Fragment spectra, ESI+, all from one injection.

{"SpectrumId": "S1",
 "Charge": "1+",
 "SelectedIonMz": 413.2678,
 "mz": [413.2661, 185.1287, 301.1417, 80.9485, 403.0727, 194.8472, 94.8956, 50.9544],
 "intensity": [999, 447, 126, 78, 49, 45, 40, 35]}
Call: The ion is C24H38NaO4+. This ion alone may not settle the call. Retention time: 16 s.

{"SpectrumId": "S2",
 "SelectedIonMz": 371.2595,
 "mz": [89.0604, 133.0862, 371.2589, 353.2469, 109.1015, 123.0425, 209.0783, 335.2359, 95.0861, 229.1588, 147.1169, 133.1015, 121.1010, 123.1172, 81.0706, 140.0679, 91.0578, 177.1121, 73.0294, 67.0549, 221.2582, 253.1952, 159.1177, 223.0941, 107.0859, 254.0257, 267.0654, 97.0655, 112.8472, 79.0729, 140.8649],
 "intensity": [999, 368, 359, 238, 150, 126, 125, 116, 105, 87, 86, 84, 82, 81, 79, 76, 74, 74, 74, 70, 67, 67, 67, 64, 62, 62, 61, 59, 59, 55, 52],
 "annotation": ["", "", "precursor", "", "C8H13+", "", "", "", "C7H11+", "C16H21O+", "C11H15+", "C10H13+", "C9H13+", "C9H15+", "C6H9+", "", "", "", "C3H5O2+", "C5H7+", "", "C19H25+", "C12H15+", "", "C8H11+", "", "", "C6H9O+", "", "", ""]}
Call: Tentative composition C24H35O3+. Estimated probability 0.81. Retention time: 17 s.

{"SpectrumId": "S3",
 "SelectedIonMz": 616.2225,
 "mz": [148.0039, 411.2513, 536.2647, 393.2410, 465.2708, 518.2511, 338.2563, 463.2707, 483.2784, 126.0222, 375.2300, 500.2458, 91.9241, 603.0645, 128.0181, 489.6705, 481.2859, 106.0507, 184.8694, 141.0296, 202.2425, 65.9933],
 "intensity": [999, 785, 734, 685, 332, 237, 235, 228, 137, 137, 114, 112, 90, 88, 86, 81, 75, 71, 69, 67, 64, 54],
 "annotation": ["", "C24H36NaO4+", "C26H43NNaO7S+ loss of SO3", "", "C22H41O10+", "", "", "", "", "C2H8NO3S+", "", "", "", "", "", "", "", "C3H8NO3+", "", "", "", ""]}
Call: Tentative composition C26H43NNaO10S2+. This ion alone may not settle the call. Estimated probability 0.68. Retention time: 189 s.

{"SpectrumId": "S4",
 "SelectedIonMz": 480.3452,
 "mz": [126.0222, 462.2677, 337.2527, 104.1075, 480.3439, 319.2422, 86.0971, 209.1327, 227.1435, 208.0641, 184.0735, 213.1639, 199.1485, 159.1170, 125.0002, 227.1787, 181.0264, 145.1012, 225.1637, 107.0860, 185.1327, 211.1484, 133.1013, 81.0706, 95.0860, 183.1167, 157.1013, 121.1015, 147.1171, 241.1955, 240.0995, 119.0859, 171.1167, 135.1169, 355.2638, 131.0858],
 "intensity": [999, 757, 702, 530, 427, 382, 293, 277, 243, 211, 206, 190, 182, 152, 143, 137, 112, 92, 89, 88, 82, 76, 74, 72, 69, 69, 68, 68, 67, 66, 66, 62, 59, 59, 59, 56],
 "annotation": ["", "", "C17H38O4P+", "C5H14NO+", "precursor", "", "C5H12N+", "C16H17+", "C16H19O+", "", "C5H15NO4P+", "C16H21+", "C15H19+", "C12H15+", "C2H6O4P+", "", "C5H10O5P+", "C11H13+", "C17H21+", "C8H11+", "C14H17+", "C16H19+", "C10H13+", "C6H9+", "C7H11+", "C14H15+", "C12H13+", "C9H13+", "C11H15+", "C18H25+", "C8H19NO5P+", "C9H11+", "C13H15+", "C10H15+", "", "C10H11+"]}
Call: Tentative composition C24H51NO6P+. Estimated probability 0.69. Retention time: 271 s.

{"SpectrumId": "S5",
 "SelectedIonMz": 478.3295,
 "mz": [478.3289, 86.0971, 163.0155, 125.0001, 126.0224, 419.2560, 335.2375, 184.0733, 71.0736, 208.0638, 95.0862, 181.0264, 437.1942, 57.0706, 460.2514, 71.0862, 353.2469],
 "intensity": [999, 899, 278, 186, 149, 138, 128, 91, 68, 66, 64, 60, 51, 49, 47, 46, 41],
 "annotation": ["precursor", "C5H12N+", "C5H8O4P+", "C2H6O4P+", "", "C21H40O6P+ loss of C3H9N", "", "C5H15NO4P+", "", "", "C7H11+", "C5H10O5P+", "", "C4H9+", "", "C5H11+", "C17H38O5P+"]}
Call: A weak lead: LPC 16:0, C24H50NO7P, [M+H-H2O]+. Estimated probability 0.52. Retention time: 302 s.

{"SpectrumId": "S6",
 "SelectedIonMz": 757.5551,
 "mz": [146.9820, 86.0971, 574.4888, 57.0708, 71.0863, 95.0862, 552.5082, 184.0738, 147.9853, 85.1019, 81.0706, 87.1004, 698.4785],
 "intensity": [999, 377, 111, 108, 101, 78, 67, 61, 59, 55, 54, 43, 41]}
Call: Small ions: 95.0862 C7H11+, 86.0971 C5H12N+, 85.1019 C6H13+, 81.0706 C6H9+, 71.0863 C5H11+, 57.0708 C4H9+. Retention time: 326 s.

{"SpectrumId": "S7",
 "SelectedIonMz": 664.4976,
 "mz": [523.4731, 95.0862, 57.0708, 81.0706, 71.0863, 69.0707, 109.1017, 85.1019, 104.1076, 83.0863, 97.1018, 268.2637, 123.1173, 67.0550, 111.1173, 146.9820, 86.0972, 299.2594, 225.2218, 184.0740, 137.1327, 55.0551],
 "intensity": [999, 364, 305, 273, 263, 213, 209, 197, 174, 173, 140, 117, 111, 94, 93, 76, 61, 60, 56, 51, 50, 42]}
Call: Formula candidates: C35H70NO10+ 0.23. Small ions: 137.1327 C10H17+, 123.1173 C9H15+, 111.1173 C8H15+, 109.1017 C8H13+, 104.1076 C5H14NO+, 97.1018 C7H13+, 95.0862 C7H11+, 86.0972 C5H12N+, 85.1019 C6H13+, 83.0863 C6H11+, 81.0706 C6H9+, 71.0863 C5H11+, 69.0707 C5H9+, 67.0550 C5H7+, 57.0708 C4H9+. Commonly read as 104.1076 (choline), though other structures fit. Retention time: 330 s.

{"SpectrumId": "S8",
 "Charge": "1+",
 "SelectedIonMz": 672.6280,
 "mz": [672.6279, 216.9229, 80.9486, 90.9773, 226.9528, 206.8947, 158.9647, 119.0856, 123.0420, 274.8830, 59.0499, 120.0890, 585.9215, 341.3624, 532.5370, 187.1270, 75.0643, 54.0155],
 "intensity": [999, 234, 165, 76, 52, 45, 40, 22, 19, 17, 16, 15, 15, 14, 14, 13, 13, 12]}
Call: Likely inorganic or metal-containing ion. Estimated probability 0.80. Retention time: 358 s.

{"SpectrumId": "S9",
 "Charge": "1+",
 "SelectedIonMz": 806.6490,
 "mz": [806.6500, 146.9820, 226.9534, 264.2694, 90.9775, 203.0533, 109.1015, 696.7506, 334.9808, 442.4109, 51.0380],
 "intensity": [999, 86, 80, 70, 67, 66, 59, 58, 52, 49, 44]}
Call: Tentative composition C46H89NNaO8+. Retention time: 429 s.

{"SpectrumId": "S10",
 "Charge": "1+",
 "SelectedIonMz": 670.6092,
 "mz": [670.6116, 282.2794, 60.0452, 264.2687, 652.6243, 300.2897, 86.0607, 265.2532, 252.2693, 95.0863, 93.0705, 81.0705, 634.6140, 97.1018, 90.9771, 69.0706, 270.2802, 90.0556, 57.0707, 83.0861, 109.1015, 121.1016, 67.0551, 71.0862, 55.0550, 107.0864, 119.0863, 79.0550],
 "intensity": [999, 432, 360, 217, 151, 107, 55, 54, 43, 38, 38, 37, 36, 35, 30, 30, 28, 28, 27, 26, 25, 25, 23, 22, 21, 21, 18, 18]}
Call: Formula candidates: C39H80N3O5+ 0.12. Small ions: 121.1016 C9H13+, 109.1015 C8H13+, 97.1018 C7H13+, 95.0863 C7H11+, 93.0705 C7H9+, 90.0556 C3H8NO2+, 86.0607 C4H8NO+, 83.0861 C6H11+, 81.0705 C6H9+, 69.0706 C5H9+, 67.0551 C5H7+, 60.0452 C2H6NO+, 57.0707 C4H9+. Retention time: 449 s.

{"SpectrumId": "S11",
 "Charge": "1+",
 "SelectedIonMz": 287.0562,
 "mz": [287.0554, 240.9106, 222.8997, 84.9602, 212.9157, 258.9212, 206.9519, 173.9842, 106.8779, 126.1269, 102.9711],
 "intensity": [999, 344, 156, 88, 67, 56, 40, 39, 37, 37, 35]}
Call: Likely inorganic or metal-containing ion. Estimated probability 0.80. Retention time: 543 s.

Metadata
MS platform: Q Exactive
Sample metadata: run type: blank
Project: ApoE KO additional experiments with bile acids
Tags: Fecal, Mice, Bile acids
Accession: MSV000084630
